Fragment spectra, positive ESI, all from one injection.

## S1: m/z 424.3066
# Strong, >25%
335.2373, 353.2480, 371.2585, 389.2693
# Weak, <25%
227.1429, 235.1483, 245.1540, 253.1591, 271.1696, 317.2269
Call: Tentatively 7-Ketodeoxycholic acid, CC(CCC(=O)O)C1CCC2C3C(=O)CC4CC(O)CCC4(C)C3CC(O)C12C (C24H38O5, [M+NH4]+). Likely class: Steroids and steroid derivatives. (p = 0.66). Elutes at 4.0 min.
Candidates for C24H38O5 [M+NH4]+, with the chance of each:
7-Ketodeoxycholic acid, CC(CCC(=O)O)C1CCC2C3C(=O)CC4CC(O)CCC4(C)C3CC(O)C12C (0.66)
not listed (0.34)
Peaks:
227.1429 = C16H19O+ loss of C8H23NO4
335.2373 = C24H31O+ loss of H11NO4
353.2480 = C24H33O2+ loss of H9NO3
371.2585 = C24H35O3+ loss of 2 H2O + NH3
389.2693 = C24H37O4+ loss of H2O + NH3

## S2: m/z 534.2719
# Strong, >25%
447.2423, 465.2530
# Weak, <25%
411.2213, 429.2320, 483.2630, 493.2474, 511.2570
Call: Ranked ion formulas (unconfirmed): C23H45NNaO9S+ (81% of fragment height). Elutes at 4.1 min.

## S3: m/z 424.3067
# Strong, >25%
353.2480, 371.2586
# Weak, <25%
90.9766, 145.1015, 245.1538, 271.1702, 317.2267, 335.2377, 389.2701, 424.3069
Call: Tentatively 3-Dehydrocholic acid, CC(CCC(=O)O)C1CCC2C3C(O)CC4CC(=O)CCC4(C)C3CC(O)C12C (C24H38O5, [M+NH4]+). Likely class: Steroids and steroid derivatives. (p = 0.51). Elutes at 4.2 min.
Candidates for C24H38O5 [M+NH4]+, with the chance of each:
3-Dehydrocholic acid, CC(CCC(=O)O)C1CCC2C3C(O)CC4CC(=O)CCC4(C)C3CC(O)C12C (0.51)
6alpha,7alpha-Dihydroxy-3-oxo-5beta-cholan-24-oic Acid, CC(CCC(=O)O)C1CCC2C3C(O)C(O)C4CC(=O)CCC4(C)C3CCC12C (0.06)
6beta,12alpha-Dihydroxy-3-oxo-5beta-cholan-24-oic Acid, CC(CCC(=O)O)C1CCC2C3CC(O)C4CC(=O)CCC4(C)C3CC(O)C12C (0.05)
CC(CCC(=O)O)C1CCC2C3CCC4CC(O)CC(=O)C4(C)C3CC(O)C12C (0.05)
not listed (0.33)
Peaks:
145.1015 = C11H13+
335.2377 = C24H31O+ loss of H11NO4
353.2480 = C24H33O2+ loss of H9NO3
371.2586 = C24H35O3+ loss of 2 H2O + NH3
389.2701 = C24H37O4+ loss of H2O + NH3
424.3069 = C24H42NO5+ precursor

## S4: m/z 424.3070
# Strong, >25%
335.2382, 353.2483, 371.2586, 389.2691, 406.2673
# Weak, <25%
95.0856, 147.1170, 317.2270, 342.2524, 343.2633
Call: [M+NH4]+ of C24H38O5; probably CC(CCC(=O)O)C1CCC2C3C(=O)C(O)C4CC(O)CCC4(C)C3CCC12C or a near isomer. Likely class: Steroids and steroid derivatives. (p = 0.73). Elutes at 4.3 min.
Candidates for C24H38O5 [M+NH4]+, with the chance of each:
CC(CCC(=O)O)C1CCC2C3C(=O)C(O)C4CC(O)CCC4(C)C3CCC12C (0.14)
not listed (0.86)
Peaks:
95.0856 = C7H11+
147.1170 = C11H15+
335.2382 = C24H31O+ loss of H11NO4
343.2633 = C23H35O2+ loss of CH7NO3
353.2483 = C24H33O2+ loss of H9NO3
371.2586 = C24H35O3+ loss of 2 H2O + NH3
389.2691 = C24H37O4+ loss of H2O + NH3

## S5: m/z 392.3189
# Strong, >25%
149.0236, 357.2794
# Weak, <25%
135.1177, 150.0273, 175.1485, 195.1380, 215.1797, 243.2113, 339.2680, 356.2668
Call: Unknown. Elutes at 4.4 min.

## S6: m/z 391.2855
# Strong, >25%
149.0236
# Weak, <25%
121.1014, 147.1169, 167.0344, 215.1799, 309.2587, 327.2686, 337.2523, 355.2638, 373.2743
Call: [M+H]+ of C24H38O4; probably 12-Ketolithocholic acid, CC(CCC(=O)O)C1CCC2C3CCC4CC(O)CCC4(C)C3CC(=O)C12C or a near isomer. Likely class: Steroids and steroid derivatives. (p = 0.83). Elutes at 4.7 min.
Candidates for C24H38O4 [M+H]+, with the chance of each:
12-Ketolithocholic acid, CC(CCC(=O)O)C1CCC2C3CCC4CC(O)CCC4(C)C3CC(=O)C12C (0.41)
7beta-Hydroxy-12-oxo-5beta-cholan-24-oic Acid, CC(CCC(=O)O)C1CCC2C3C(O)CC4CCCCC4(C)C3CC(=O)C12C (0.07)
7alpha-hydroxy-3-oxo-5beta-cholan-24-oate, CC(CCC(=O)O)C1CCC2C3C(O)CC4CC(=O)CCC4(C)C3CCC12C (0.06)
CC12CCC3C(CCC4CC(OC=O)CCC43C)C1CCC2CCCC(=O)O (0.04)
not listed (0.42)
Peaks:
147.1169 = C11H15+
149.0236 = C8H5O3+
167.0344 = C8H7O4+
215.1799 = C16H23+ loss of C8H16O4
309.2587 = C23H33+ loss of CH6O4
327.2686 = C23H35O+ loss of CH2O2 + H2O
355.2638 = C24H35O2+ loss of 2 H2O
373.2743 = C24H37O3+ loss of H2O

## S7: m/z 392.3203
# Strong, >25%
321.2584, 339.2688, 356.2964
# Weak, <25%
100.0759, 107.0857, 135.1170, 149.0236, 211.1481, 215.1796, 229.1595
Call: Small ions: 135.1170 C10H15+, 107.0857 C8H11+, 100.0759 C5H10NO+. Elutes at 4.8 min.

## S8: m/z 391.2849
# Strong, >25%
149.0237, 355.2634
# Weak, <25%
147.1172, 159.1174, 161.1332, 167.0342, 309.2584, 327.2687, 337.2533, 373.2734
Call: [M+H]+ of C24H38O4; probably 12-Ketolithocholic acid, CC(CCC(=O)O)C1CCC2C3CCC4CC(O)CCC4(C)C3CC(=O)C12C or a near isomer. Likely class: Steroids and steroid derivatives. (p = 0.76). Elutes at 4.8 min.
Candidates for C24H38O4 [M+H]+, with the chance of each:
12-Ketolithocholic acid, CC(CCC(=O)O)C1CCC2C3CCC4CC(O)CCC4(C)C3CC(=O)C12C (0.29)
3beta-Hydroxy-11-oxo-5beta-cholan-24-oic Acid, CC(CCC(=O)O)C1CCC2C3CCC4CC(O)CCC4(C)C3C(=O)CC12C (0.12)
3alpha,7beta-Dihydroxy-5beta-chol-22-en-24-oic Acid, CC(C=CC(=O)O)C1CCC2C3C(O)CC4CC(O)CCC4(C)C3CCC12C (0.06)
7beta-Hydroxy-12-oxo-5beta-cholan-24-oic Acid, CC(CCC(=O)O)C1CCC2C3C(O)CC4CCCCC4(C)C3CC(=O)C12C (0.05)
not listed (0.48)
Peaks:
147.1172 = C11H15+
149.0237 = C8H5O3+
159.1174 = C12H15+
161.1332 = C12H17+
167.0342 = C8H7O4+
309.2584 = C23H33+ loss of CH6O4
327.2687 = C23H35O+ loss of CH2O2 + H2O
337.2533 = C24H33O+ loss of 3 H2O
355.2634 = C24H35O2+ loss of 2 H2O
373.2734 = C24H37O3+ loss of H2O

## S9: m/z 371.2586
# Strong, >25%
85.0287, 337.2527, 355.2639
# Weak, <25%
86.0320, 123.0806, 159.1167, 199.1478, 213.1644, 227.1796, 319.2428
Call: The ion is C24H35O3+. May be an in-source fragment. Elutes at 5.3 min.

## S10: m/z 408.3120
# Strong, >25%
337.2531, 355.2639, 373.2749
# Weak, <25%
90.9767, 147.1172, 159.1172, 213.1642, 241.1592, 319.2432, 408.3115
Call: [M+NH4]+ of C24H38O4; probably 7alpha-hydroxy-3-oxo-5beta-cholan-24-oate, CC(CCC(=O)O)C1CCC2C3C(O)CC4CC(=O)CCC4(C)C3CCC12C or a near isomer. Likely class: Steroids and steroid derivatives. (p = 0.83). Elutes at 5.6 min.
Candidates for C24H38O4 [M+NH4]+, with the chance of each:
12alpha-hydroxy-3-oxo-5beta-cholan-24-oate, CC(CCC(=O)O)C1CCC2C3CCC4CC(=O)CCC4(C)C3CC(O)C12C (0.28)
7alpha-hydroxy-3-oxo-5beta-cholan-24-oate, CC(CCC(=O)O)C1CCC2C3C(O)CC4CC(=O)CCC4(C)C3CCC12C (0.21)
CC(CCC(=O)O)C1CCC2C3CC(=O)C4CC(O)CCC4(C)C3CCC12C (0.03)
not listed (0.48)
Peaks:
159.1172 = C12H15+
213.1642 = C16H21+ loss of C8H21NO4
319.2432 = C24H31+ loss of H11NO4
337.2531 = C24H33O+ loss of H9NO3
355.2639 = C24H35O2+ loss of 2 H2O + NH3
373.2749 = C24H37O3+ loss of H2O + NH3
408.3115 = C24H42NO4+ precursor

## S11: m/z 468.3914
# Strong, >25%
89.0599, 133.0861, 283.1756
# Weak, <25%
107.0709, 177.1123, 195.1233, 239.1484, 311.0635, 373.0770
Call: C24H54NO7+; most likely C24H50O7 as [M+NH4]+. No structure assigned. Likely class: Organooxygen compounds. (p = 0.84). Elutes at 6.8 min.
Candidates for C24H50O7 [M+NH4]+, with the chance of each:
Hexaethylene glycol monododecyl ether, CCCCCCCCCCCCOCCOCCOCCOCCOCCOCCO (0.38)
CCCCCCCCCCC(C)OCCOCCOCCOCCOCCOCCO (in silico) (0.05)
not listed (0.57)
Peaks:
195.1233 = C8H19O5+
239.1484 = C10H23O6+
283.1756 = C12H27O7+ loss of C12H27N

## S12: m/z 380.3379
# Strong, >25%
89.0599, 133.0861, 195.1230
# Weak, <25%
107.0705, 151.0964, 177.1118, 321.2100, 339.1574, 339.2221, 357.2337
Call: [M+NH4]+ of C20H42O5; a weak lead is 3,6,9,12-Tetraoxatetracosan-1-ol, CCCCCCCCCCCCOCCOCCOCCOCCO or something close to it. Likely class: Organooxygen compounds. (p = 0.68). Elutes at 6.8 min.
Candidates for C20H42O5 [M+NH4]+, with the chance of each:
3,6,9,12-Tetraoxatetracosan-1-ol, CCCCCCCCCCCCOCCOCCOCCOCCO (0.68)
2-[2-[2-(2-dodecan-2-yloxyethoxy)ethoxy]ethoxy]ethanol, CCCCCCCCCCC(C)OCCOCCOCCOCCO (0.09)
2-[2-[2-(2-dodecan-3-yloxyethoxy)ethoxy]ethoxy]ethanol, CCCCCCCCCC(CC)OCCOCCOCCOCCO (0.06)
not listed (0.17)
Peaks:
107.0705 = C4H11O3+
151.0964 = C6H15O4+
195.1230 = C8H19O5+ loss of C12H27N

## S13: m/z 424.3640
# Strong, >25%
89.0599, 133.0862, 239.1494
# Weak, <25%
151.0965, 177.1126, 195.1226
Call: [M+NH4]+ of C22H46O6; probably Laureth-5, CCCCCCCCCCCCOCCOCCOCCOCCOCCO or a near isomer. Likely class: Organooxygen compounds. (p = 0.78). Elutes at 6.9 min.
Candidates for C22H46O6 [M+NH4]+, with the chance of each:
Laureth-5, CCCCCCCCCCCCOCCOCCOCCOCCOCCO (0.49)
CCCCCCCCCCC(C)OCCOCCOCCOCCOCCO (0.17)
CCCCCCCCCC(CC)OCCOCCOCCOCCOCCO (0.09)
CCCCCCCC(CCCC)OCCOCCOCCOCCOCCO (0.04)
not listed (0.21)
Peaks:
151.0965 = C6H15O4+
195.1226 = C8H19O5+
239.1494 = C10H23O6+ loss of C12H27N

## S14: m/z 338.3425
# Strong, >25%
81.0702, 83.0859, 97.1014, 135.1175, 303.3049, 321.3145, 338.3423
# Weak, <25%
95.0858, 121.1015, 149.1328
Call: C22H44NO+; most likely C22H43NO as [M+H]+. No structure assigned. Likely class: Fatty Acyls. (p = 0.96). Elutes at 7.0 min.
Peaks:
81.0702 = C6H9+
83.0859 = C6H11+
95.0858 = C7H11+
97.1014 = C7H13+
121.1015 = C9H13+
135.1175 = C10H15+
149.1328 = C11H17+ loss of C11H27NO
303.3049 = C22H39+ loss of H2O + NH3
338.3423 = C22H44NO+ precursor

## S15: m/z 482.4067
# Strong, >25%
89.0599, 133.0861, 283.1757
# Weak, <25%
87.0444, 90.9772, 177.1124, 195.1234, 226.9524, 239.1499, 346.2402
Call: C25H56NO7+; most likely C25H52O7 as [M+NH4]+. No structure assigned. Likely class: Organooxygen compounds. (p = 0.89). Elutes at 7.1 min.
Candidates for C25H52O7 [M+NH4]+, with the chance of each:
CCCCCCCCCCCCCOCCOCCOCCOCCOCCOCCO (0.27)
CCCCCCCCCCCC(C)OCCOCCOCCOCCOCCOCCO (in silico) (0.08)
not listed (0.65)
Peaks:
195.1234 = C8H19O5+
239.1499 = C10H23O6+
283.1757 = C12H27O7+ loss of C13H29N

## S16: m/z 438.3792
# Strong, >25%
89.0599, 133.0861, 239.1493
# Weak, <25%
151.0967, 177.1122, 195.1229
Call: C23H52NO6+; most likely C23H48O6 as [M+NH4]+. No structure assigned. Likely class: Organooxygen compounds. (p = 0.89). Elutes at 7.2 min.
Candidates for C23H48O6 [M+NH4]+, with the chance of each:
2-[2-[2-[2-(2-tridecoxyethoxy)ethoxy]ethoxy]ethoxy]ethanol, CCCCCCCCCCCCCOCCOCCOCCOCCOCCO (0.20)
CCCCCCCCCCCC(C)OCCOCCOCCOCCOCCO (in silico) (0.11)
not listed (0.69)
Peaks:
151.0967 = C6H15O4+
195.1229 = C8H19O5+
239.1493 = C10H23O6+ loss of C13H29N

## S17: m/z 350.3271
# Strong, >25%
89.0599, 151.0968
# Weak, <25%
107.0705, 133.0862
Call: [M+NH4]+ of C19H40O4; a weak lead is 2-[2-(2-tridecoxyethoxy)ethoxy]ethanol, CCCCCCCCCCCCCOCCOCCOCCO or something close to it. Likely class: Organooxygen compounds. (p = 0.50). Elutes at 7.3 min.
Candidates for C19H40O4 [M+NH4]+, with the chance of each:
2-[2-(2-tridecoxyethoxy)ethoxy]ethanol, CCCCCCCCCCCCCOCCOCCOCCO (0.50)
2-[2-(2-tridecan-2-yloxyethoxy)ethoxy]ethanol, CCCCCCCCCCCC(C)OCCOCCOCCO (0.09)
not listed (0.41)
Peaks:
151.0968 = C6H15O4+ loss of C13H29N

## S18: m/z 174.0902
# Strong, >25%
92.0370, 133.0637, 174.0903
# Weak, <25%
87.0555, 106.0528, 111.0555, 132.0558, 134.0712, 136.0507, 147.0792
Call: Losses from the precursor: HCN to 147.0792. Small ions: 134.0712 C7H8N3+, 132.0558 C7H6N3+. Elutes at 7.4 min.

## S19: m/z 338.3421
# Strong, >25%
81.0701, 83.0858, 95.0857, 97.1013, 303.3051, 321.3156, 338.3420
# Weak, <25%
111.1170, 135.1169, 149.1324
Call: C22H44NO+; most likely C22H43NO as [M+H]+. No structure assigned. Likely class: Fatty Acyls. (p = 0.97). Elutes at 7.4 min.
Peaks:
81.0701 = C6H9+
83.0858 = C6H11+
95.0857 = C7H11+
97.1013 = C7H13+
111.1170 = C8H15+
135.1169 = C10H15+
149.1324 = C11H17+ loss of C11H27NO
303.3051 = C22H39+ loss of H2O + NH3
321.3156 = C22H41O+ loss of NH3
338.3420 = C22H44NO+ precursor

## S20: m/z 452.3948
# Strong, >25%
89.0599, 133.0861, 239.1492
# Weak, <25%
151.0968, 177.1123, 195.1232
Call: [M+NH4]+ of C24H50O6; probably CCCCCCCCCCCCCCOCCOCCOCCOCCOCCO or a near isomer. Likely class: Organooxygen compounds. (p = 0.75). Elutes at 7.4 min.
Candidates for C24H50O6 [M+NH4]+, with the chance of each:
CCCCCCCCCCCCCCOCCOCCOCCOCCOCCO (0.75)
not listed (0.25)
Peaks:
151.0968 = C6H15O4+
195.1232 = C8H19O5+
239.1492 = C10H23O6+

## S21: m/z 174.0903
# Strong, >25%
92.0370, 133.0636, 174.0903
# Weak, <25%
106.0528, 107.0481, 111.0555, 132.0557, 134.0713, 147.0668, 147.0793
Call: Losses from the precursor: HCN to 147.0793. Small ions: 134.0713 C7H8N3+, 132.0557 C7H6N3+. Elutes at 7.5 min.

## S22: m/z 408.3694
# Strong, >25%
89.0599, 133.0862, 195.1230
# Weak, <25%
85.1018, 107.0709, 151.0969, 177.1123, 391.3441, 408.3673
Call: [M+NH4]+ of C22H46O5; a weak lead is 2-[2-[2-(2-tetradecoxyethoxy)ethoxy]ethoxy]ethanol, CCCCCCCCCCCCCCOCCOCCOCCOCCO or something close to it. Likely class: Organooxygen compounds. (p = 0.64). Elutes at 7.5 min.
Candidates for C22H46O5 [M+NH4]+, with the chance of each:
2-[2-[2-(2-tetradecoxyethoxy)ethoxy]ethoxy]ethanol, CCCCCCCCCCCCCCOCCOCCOCCOCCO (0.64)
not listed (0.36)
Peaks:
85.1018 = C6H13+
107.0709 = C4H11O3+
151.0969 = C6H15O4+
195.1230 = C8H19O5+
408.3673 = C22H50NO5+ precursor

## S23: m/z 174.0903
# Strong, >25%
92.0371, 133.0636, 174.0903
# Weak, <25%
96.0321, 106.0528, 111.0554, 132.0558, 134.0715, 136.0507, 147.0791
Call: Losses from the precursor: HCN to 147.0791. Small ions: 132.0558 C7H6N3+. Elutes at 7.5 min.

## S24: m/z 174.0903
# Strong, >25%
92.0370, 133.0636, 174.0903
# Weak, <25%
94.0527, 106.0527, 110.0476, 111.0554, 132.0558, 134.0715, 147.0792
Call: Losses from the precursor: HCN to 147.0792. Small ions: 134.0715 C7H8N3+, 132.0558 C7H6N3+. Elutes at 7.6 min.

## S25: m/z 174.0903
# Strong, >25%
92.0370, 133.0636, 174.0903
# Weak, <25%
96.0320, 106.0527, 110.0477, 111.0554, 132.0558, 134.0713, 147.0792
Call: Losses from the precursor: HCN to 147.0792. Small ions: 134.0713 C7H8N3+, 132.0558 C7H6N3+. Elutes at 7.7 min.

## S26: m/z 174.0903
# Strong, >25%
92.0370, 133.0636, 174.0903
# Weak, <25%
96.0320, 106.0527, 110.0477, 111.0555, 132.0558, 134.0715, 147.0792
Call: Losses from the precursor: HCN to 147.0792. Small ions: 134.0715 C7H8N3+, 132.0558 C7H6N3+. Elutes at 7.8 min.

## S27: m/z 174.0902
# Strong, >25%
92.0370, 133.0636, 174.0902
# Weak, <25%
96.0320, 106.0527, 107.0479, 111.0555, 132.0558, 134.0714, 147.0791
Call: Losses from the precursor: HCN to 147.0791. Small ions: 134.0714 C7H8N3+, 132.0558 C7H6N3+. Elutes at 7.9 min.

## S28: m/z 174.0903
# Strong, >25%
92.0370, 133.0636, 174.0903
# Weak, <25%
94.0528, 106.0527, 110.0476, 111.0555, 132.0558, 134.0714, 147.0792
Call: Losses from the precursor: HCN to 147.0792. Small ions: 134.0714 C7H8N3+, 132.0558 C7H6N3+. Elutes at 8.0 min.

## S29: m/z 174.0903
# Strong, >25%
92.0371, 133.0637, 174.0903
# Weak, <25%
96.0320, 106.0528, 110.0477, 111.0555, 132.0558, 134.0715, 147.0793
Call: Losses from the precursor: HCN to 147.0793. Small ions: 134.0715 C7H8N3+, 132.0558 C7H6N3+. Elutes at 8.1 min.

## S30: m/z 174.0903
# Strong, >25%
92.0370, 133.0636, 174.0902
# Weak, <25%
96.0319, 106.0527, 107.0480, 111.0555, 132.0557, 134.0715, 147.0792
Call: Losses from the precursor: HCN to 147.0792. Small ions: 134.0715 C7H8N3+, 132.0557 C7H6N3+. Elutes at 8.2 min.

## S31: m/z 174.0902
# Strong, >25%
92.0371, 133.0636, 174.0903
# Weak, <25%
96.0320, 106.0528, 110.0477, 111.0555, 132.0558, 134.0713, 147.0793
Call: Losses from the precursor: HCN to 147.0793. Small ions: 134.0713 C7H8N3+, 132.0558 C7H6N3+. Elutes at 8.3 min.

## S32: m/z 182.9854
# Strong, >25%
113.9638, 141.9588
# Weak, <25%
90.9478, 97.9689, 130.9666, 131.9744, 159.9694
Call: Reads as inorganic or metal-containing ion. (p = 0.80). Elutes at 8.5 min.

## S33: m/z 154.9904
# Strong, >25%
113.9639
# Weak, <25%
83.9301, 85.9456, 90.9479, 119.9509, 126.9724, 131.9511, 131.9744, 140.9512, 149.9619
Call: Reads as inorganic or metal-containing ion. (p = 0.80). Elutes at 8.5 min.

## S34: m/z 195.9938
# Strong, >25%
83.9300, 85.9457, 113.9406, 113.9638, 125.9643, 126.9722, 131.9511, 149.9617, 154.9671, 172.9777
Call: Reads as inorganic or metal-containing ion. (p = 0.80). Elutes at 8.5 min.

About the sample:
Species: Mus musculus
Mass spectrometer: Q Exactive
Sample metadata: material: feces
Study: IHCair BSH mouse fecal QE
MassIVE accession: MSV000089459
